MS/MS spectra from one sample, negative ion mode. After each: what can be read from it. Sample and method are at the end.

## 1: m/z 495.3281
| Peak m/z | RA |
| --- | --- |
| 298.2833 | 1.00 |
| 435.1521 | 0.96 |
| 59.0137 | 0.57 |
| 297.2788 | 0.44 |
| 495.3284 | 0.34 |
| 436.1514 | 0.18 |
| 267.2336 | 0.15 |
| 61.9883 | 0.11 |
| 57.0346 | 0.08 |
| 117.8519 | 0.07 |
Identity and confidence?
Ion formula C24H49NO7P-; adduct and structure open. What was isolated is the M+1 isotope of that ion. The spectrum may be mixed. RT = 4.6 min CE 30.

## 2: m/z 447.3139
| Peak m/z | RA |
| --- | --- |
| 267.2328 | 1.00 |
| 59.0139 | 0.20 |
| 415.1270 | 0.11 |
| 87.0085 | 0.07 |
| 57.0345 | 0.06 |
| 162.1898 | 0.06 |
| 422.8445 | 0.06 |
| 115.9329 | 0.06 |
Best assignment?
Candidate ion formulas, none certain: C24H47O5S- (65% of fragment height). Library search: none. The spectrum may be mixed. RT = 4.6 min CE 30.

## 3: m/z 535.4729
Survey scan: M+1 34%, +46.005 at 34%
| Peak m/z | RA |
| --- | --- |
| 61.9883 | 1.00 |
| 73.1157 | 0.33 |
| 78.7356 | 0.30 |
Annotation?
Ion formula C34H63O4-; adduct and structure open. This scan alone may not settle the call. Some main peaks are unassigned, so the spectrum may be mixed. RT = 4.7 min CE 30.

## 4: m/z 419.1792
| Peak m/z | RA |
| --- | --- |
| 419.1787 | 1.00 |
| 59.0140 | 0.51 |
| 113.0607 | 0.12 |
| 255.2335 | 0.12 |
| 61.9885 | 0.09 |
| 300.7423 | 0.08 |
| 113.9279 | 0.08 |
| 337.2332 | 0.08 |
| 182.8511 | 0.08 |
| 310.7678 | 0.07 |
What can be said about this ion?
No formula scored well. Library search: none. The spectrum may be mixed. RT = 4.7 min CE 30.

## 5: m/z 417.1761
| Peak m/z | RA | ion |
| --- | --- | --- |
| 59.0138 | 1.00 | C2H3O2- |
| 356.3183 | 0.09 |  |
| 53.0015 | 0.08 |  |
| 95.6665 | 0.06 |  |
| 70.2080 | 0.06 |  |
| 125.2937 | 0.06 |  |
Annotation?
Tentative composition C19H29O10-. Confidence 0.87. The spectrum may be mixed. RT = 4.7 min CE 30.

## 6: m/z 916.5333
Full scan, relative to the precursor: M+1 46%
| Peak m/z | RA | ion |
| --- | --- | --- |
| 301.2168 | 1.00 | C20H29O2- |
| 315.1987 | 0.27 | C23H25N-• |
| 257.2255 | 0.26 |  |
| 724.8030 | 0.17 |  |
| 648.8359 | 0.16 |  |
| 243.7322 | 0.15 |  |
| 416.6612 | 0.15 |  |
| 224.0715 | 0.15 | C14H10NO2- |
| 152.9964 | 0.14 |  |
| 276.8702 | 0.14 |  |
Best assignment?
Tentative composition C48H80NNaO12P-. This ion alone may not settle the call. Confidence 0.66. RT = 4.7 min CE 30.

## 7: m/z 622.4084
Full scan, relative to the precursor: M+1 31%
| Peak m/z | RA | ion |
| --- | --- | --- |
| 323.2951 | 1.00 | C21H39O2- |
| 548.3714 | 0.67 | C28H55NO7P- (C3H6O2 lost) |
| 551.4517 | 0.51 |  |
| 125.1252 | 0.41 |  |
| 219.9332 | 0.39 |  |
| 191.0948 | 0.39 | C11H13NO2-• |
What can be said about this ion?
Tentative composition C31H61NO9P-. This scan alone may not settle the call. Confidence 0.88. RT = 4.7 min CE 30.

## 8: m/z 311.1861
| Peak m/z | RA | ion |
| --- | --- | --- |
| 223.2069 | 1.00 | C15H27O- (C2O4 lost) |
| 69.9648 | 0.41 |  |
Which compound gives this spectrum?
Ion formula C17H27O5-; adduct and structure open. This scan alone may not settle the call. Confidence 0.95. The spectrum may be mixed. RT = 4.7 min CE 30.

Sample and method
Organism: Caenorhabditis elegans
Instrument: Thermo Orbitrap ID-X Tribrid
This injection: method: negative mode lipidomics, C18; material: whole worms (day 1 adults); time: day 1 adult; genotype: wild type; medium: NGM plates with OP50, 51 mM NaCl; sample source: C.Elegans tissue
Project: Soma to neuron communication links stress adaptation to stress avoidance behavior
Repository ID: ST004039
